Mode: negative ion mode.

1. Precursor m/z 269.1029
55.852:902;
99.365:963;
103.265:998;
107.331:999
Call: Ion formula C13H17O6-; adduct and structure open. This scan alone may not settle the call. The spectrum may be mixed. RT = 1654 s CE 30.

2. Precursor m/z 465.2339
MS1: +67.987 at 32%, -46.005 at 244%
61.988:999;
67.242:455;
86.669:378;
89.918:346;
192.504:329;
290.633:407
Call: Ion formula probably C21H37O11-. Another ion of the same compound would help confirm this. Much of the strong signal is not assigned to this ion. RT = 1657 s CE 30.

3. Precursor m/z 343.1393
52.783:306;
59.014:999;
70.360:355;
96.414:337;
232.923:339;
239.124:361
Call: Ion formula probably C16H23O8-. Much of the strong signal is not assigned to this ion. The spectrum may be mixed. RT = 1656 s CE 30.

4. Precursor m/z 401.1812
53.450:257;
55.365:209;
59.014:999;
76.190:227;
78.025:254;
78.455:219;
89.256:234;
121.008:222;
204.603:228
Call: Ion formula probably C19H29O9-. Much of the strong signal is not assigned to this ion. The spectrum may be mixed. RT = 1654 s CE 30.

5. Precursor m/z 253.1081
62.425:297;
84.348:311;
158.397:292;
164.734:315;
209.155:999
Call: Ion formula probably C13H17O5-. Another ion of the same compound would help confirm this. The spectrum may be mixed. RT = 1655 s CE 30.

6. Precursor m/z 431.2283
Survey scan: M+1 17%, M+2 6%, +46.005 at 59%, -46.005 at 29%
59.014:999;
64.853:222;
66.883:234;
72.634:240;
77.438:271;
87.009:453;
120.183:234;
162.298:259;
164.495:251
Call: Peaks explained: 87.009 C3H3O3-, 59.014 C2H3O2-. Ion formula probably C21H35O9-. Much of the strong signal is not assigned to this ion. RT = 1654 s CE 30.

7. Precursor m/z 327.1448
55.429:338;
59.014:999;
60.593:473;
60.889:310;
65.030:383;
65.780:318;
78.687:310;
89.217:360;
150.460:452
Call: Ion formula probably C16H23O7-. This scan alone may not settle the call. Much of the strong signal is not assigned to this ion. The spectrum may be mixed. RT = 1653 s CE 30.

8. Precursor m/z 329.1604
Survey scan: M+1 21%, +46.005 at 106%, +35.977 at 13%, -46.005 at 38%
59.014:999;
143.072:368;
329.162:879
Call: Ion formula C16H25O7-; adduct and structure open. This scan alone may not settle the call. RT = 1653 s CE 30.

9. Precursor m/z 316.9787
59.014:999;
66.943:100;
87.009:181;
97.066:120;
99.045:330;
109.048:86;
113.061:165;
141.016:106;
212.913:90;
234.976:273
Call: Likely salt cluster ion: C2H11O9Na6-. The spectrum may be mixed. RT = 1657 s CE 30.

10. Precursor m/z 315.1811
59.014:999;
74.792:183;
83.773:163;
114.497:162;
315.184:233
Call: Ion formula C16H27O6-; adduct and structure open. This scan alone may not settle the call. The spectrum may be mixed. RT = 1654 s CE 30.

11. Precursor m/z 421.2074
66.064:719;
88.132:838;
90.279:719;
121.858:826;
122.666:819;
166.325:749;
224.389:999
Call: Ion formula probably C19H33O10-. This scan alone may not settle the call. Much of the strong signal is not assigned to this ion. The spectrum may be mixed. RT = 1653 s CE 30.

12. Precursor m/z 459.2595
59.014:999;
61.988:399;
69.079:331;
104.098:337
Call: Ion formula probably C23H39O9-. This scan alone may not settle the call. Much of the strong signal is not assigned to this ion. The spectrum may be mixed. RT = 1656 s CE 30.

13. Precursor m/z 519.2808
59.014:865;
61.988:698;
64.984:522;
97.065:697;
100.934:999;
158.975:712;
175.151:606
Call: Ion formula probably C25H43O11-. Another ion of the same compound would help confirm this. Much of the strong signal is not assigned to this ion. The spectrum may be mixed. RT = 1656 s CE 30.

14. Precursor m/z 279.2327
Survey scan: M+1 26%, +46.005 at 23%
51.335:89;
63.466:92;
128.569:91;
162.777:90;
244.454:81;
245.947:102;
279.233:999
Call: Ion formula C18H31O2-; adduct and structure open. This scan alone may not settle the call. RT = 1653 s CE 30.

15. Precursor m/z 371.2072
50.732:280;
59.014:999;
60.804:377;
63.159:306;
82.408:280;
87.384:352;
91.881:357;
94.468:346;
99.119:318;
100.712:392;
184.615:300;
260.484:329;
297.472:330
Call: Ion formula C19H31O7-; adduct and structure open. Much of the strong signal is not assigned to this ion. The spectrum may be mixed. RT = 1654 s CE 30.

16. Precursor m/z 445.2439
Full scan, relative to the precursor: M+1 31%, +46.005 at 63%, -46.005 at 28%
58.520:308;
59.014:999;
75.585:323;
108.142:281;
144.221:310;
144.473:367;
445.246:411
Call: Ion formula probably C22H37O9-. This scan alone may not settle the call. Much of the strong signal is not assigned to this ion. RT = 1656 s CE 30.

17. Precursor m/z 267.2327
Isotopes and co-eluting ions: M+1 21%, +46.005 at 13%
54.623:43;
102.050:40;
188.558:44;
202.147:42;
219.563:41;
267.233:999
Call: Ion formula C17H31O2-; adduct and structure open. This scan alone may not settle the call. RT = 1657 s CE 30.

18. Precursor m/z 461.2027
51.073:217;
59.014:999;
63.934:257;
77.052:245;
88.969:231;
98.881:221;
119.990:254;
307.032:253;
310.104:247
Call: Ion formula probably C21H33O11-. This scan alone may not settle the call. The spectrum may be mixed. RT = 1655 s CE 30.

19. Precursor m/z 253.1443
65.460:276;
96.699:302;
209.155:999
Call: Neutral losses: CO2 to 209.155. Ion formula C14H21O4-; adduct and structure open. This scan alone may not settle the call. The spectrum may be mixed. RT = 1654 s CE 30.
Chance of each structure for C14H22O4 [M-H]-: 0.23 C=C1C(=O)OC(CCCCCCCC)C1C(=O)O; 0.05 4-methyl-2-octyl-5-oxo-2H-furan-3-carboxylic acid, CCCCCCCCC1OC(=O)C(C)=C1C(=O)O; 0.72 not listed

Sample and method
Acquired on: Thermo Orbitrap ID-X Tribrid
This injection: method: negative mode lipidomics, C18; run type: pooled QC; chromatography: Reversed phase; Thermo Accucore Vanquish C18+ UHPLC (100 x 2.1mm, 1.5um); material: Worms
Data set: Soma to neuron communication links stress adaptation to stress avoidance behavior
